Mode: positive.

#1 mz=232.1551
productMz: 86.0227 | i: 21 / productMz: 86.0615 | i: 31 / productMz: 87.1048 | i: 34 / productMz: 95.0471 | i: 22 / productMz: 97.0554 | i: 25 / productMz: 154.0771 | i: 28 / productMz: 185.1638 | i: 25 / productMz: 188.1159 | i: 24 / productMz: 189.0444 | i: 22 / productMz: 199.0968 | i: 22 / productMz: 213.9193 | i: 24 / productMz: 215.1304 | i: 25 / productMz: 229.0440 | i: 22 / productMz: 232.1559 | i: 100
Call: Composition C11H22NO4+; not identified further. A better scan would help confirm this. Elutes at 0.9 min.

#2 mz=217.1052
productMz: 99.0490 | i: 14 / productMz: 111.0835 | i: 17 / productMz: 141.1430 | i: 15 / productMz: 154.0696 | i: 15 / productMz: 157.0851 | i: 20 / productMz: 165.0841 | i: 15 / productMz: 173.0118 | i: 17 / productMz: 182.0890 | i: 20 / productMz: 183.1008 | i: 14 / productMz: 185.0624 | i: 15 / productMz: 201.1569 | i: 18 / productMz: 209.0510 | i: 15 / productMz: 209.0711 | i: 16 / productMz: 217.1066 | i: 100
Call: Ion formula probably C10H17O5+. A better scan would help confirm this. Some main peaks are unassigned, so the spectrum may be mixed. Elutes at 0.9 min.

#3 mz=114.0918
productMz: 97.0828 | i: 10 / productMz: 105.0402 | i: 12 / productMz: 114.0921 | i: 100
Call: Ion formula probably C6H12NO+. Elutes at 1.0 min.

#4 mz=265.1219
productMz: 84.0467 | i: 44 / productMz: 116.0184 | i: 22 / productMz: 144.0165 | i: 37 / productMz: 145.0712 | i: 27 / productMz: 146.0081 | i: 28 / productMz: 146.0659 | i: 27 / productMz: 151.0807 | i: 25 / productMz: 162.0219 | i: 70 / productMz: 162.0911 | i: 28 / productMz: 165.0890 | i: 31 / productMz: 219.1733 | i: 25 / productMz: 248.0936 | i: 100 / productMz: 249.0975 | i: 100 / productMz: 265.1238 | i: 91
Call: Ion formula probably C10H21N2O4S+. A better scan would help confirm this. Elutes at 1.1 min.

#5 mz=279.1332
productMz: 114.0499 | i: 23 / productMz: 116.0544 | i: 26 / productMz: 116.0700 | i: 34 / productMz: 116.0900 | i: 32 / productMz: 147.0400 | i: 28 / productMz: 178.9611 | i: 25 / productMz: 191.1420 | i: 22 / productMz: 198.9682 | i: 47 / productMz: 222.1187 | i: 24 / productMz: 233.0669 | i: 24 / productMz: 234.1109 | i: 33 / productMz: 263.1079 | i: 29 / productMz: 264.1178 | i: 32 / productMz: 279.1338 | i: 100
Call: Ion formula probably C14H19N2O4+. A better scan would help confirm this. Some main peaks are unassigned, so the spectrum may be mixed. Elutes at 1.1 min.

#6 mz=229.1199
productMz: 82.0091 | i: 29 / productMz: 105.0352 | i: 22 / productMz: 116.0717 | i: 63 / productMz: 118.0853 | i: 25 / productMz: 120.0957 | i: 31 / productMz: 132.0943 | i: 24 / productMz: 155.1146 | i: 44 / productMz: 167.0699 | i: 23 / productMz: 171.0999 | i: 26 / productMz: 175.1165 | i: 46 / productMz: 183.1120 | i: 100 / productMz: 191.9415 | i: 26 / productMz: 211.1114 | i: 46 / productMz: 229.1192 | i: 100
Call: Ion C10H17N2O4+, likely [M+H]+ of C10H16N2O4; structure open. Class: Carboxylic acids and derivatives. A better scan would help confirm this. (p = 0.87). Elutes at 1.2 min.
Possible structures for C10H16N2O4 [M+H]+ (probability): Pyroglutamylvaline, CC(C)C(NC(=O)C1CCC(=O)N1)C(=O)O (0.28) | 3-(3,6-dioxo-5-propan-2-ylpiperazin-2-yl)propanoic acid, CC(C)C1NC(=O)C(CCC(=O)O)NC1=O (0.10) | other (0.62)
Fragment ions: 105.0352 C7H5O+ | 116.0717 C5H10NO2+ | 118.0853 C5H12NO2+ | 167.0699 C9H11O3+ | 171.0999 C9H15O3+ | 183.1120 C9H15N2O2+ | 229.1192 precursor

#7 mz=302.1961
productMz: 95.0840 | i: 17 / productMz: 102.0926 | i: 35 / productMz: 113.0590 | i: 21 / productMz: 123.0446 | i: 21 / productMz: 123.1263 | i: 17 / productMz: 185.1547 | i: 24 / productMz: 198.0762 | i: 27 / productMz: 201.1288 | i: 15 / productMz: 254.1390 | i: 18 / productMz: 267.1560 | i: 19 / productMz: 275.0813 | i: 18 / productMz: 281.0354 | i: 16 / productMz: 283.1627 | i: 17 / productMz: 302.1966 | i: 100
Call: Tentatively CC1(C)CC(OC(=O)CCC(=O)O)CC(C)(C)N1CCO (C15H27NO5, [M+H]+). A better scan would help confirm this. (p = 0.59). Elutes at 1.2 min.
Possible structures for C15H27NO5 [M+H]+ (probability): CC1(C)CC(OC(=O)CCC(=O)O)CC(C)(C)N1CCO (0.59) | CC1(C)CC(O)CC(C)(C)N1CCOC(=O)CCC(=O)O (0.04) | CCON1C(C)(C)CC(OC(=O)CCC(=O)O)CC1(C)C (0.03) | CC(O)N1C(C)(C)CC(OC(=O)CCC(=O)O)CC1(C)C (0.03) | other (0.31)
Fragment ions: 95.0840 C7H11+ | 102.0926 C5H12NO+ | 113.0590 C6H9O2+ | 123.0446 C7H7O2+ | 185.1547 C11H21O2+ | 201.1288 C14H17O+ | 254.1390 C13H20NO4+ | 267.1560 C15H23O4+ | 302.1966 precursor

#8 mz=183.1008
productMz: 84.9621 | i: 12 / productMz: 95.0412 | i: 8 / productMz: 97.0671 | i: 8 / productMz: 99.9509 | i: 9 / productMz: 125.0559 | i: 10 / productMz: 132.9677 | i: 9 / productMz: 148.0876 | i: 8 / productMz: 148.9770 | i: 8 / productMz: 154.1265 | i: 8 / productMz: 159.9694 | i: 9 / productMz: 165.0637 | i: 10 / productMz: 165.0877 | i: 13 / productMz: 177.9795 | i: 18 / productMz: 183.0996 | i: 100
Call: Ion formula probably C10H15O3+. A better scan would help confirm this. Elutes at 1.3 min.

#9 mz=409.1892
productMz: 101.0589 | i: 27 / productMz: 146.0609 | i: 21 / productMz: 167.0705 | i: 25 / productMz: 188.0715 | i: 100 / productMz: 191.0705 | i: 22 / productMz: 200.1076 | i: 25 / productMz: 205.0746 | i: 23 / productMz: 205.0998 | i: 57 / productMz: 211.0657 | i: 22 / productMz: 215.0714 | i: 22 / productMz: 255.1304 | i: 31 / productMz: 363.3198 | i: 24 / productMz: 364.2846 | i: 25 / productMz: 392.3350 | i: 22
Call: Ion formula probably C22H25N4O4+. A better scan would help confirm this. (p = 0.81). Elutes at 1.3 min.
Fragment ions: 101.0589 C5H9O2+ | 146.0609 C9H8NO+ | 167.0705 C9H11O3+ | 188.0715 C11H10NO2+ | 191.0705 C11H11O3+ | 200.1076 C13H14NO+ | 205.0746 C14H9N2+ | 205.0998 C16H13+ | 215.0714 C13H11O3+

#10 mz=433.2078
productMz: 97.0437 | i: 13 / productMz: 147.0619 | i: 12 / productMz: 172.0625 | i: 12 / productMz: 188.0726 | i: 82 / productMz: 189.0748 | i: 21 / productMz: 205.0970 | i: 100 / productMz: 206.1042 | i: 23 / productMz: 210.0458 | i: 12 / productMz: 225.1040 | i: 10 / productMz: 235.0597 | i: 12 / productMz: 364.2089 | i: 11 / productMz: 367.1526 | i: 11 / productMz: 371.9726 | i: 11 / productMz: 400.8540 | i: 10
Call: Ion formula probably C21H29N4O6+. (p = 0.58). Elutes at 1.3 min.
Possible structures for C21H28N4O6 [M+H]+ (probability): CC(C)C(N)C(=O)NC(CCC(=O)O)C(=O)NC(Cc1c[nH]c2ccccc12)C(=O)O (0.06) | CC(C)C(NC(=O)C(N)CCC(=O)O)C(=O)NC(Cc1c[nH]c2ccccc12)C(=O)O (0.05) | other (0.89)
Fragment ions: 188.0726 C11H10NO2+ | 205.0970 C11H13N2O2+ | 206.1042 C8H16NO5+ | 225.1040 C14H13N2O+

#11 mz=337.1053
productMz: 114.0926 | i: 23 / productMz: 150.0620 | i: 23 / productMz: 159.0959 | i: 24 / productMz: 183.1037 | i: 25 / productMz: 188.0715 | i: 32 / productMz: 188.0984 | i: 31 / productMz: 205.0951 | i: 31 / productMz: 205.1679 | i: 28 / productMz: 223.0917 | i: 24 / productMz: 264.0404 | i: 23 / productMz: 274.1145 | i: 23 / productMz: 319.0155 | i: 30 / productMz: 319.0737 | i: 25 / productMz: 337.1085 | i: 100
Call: Ion formula probably C18H18NaO5+. Another ion of the same compound would help confirm this. Some main peaks are unassigned, so the spectrum may be mixed. Elutes at 1.3 min.

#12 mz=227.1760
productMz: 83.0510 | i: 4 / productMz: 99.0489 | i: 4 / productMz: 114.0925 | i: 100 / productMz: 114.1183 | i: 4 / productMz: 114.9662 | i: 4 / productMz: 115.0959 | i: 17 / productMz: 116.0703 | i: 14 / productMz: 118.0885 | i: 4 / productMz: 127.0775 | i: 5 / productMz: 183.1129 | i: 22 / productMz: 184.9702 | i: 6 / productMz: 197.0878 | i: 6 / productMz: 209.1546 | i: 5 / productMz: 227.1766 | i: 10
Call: Ion formula probably C12H23N2O2+. A better scan would help confirm this. (p = 0.82). Elutes at 1.4 min.
Fragment ions: 83.0510 C5H7O+ | 114.0925 C6H12NO+ | 116.0703 C5H10NO2+ | 183.1129 C9H15N2O2+ | 227.1766 precursor

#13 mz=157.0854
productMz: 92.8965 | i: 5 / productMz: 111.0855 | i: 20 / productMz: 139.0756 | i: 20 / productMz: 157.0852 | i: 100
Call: Ion C8H13O3+, likely [M+H]+ of C8H12O3; structure open. Elutes at 1.4 min.

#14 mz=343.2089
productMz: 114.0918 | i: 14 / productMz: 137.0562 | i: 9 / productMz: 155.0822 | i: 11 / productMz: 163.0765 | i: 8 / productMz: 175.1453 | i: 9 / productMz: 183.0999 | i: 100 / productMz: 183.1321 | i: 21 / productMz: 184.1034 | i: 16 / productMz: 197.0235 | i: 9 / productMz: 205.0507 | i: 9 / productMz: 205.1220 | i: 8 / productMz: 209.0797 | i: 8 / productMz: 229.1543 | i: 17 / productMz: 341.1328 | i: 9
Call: Composition C16H32NaO6+; not identified further. A better scan would help confirm this. (p = 0.92). Elutes at 1.4 min.
Fragment ions: 137.0562 C6H10NaO2+ | 163.0765 C10H11O2+ | 205.1220 C13H17O2+

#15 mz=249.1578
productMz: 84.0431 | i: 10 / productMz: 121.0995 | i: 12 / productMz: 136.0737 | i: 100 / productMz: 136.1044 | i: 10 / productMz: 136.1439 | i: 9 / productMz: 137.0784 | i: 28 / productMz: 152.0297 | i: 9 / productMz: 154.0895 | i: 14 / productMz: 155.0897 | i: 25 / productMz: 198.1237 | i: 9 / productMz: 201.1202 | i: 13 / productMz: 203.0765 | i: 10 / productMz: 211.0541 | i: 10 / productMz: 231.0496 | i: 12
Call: Composition C12H22N2NaO2+; not identified further. A better scan would help confirm this. Some main peaks are unassigned, so the spectrum may be mixed. Elutes at 1.4 min.

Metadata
Organism: Homo sapiens
MS platform: maXis
Method: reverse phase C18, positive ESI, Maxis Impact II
Clinical group: healthy
Material: skin swab, armpit
Time: Week 10
Project: Lululemon clothes study
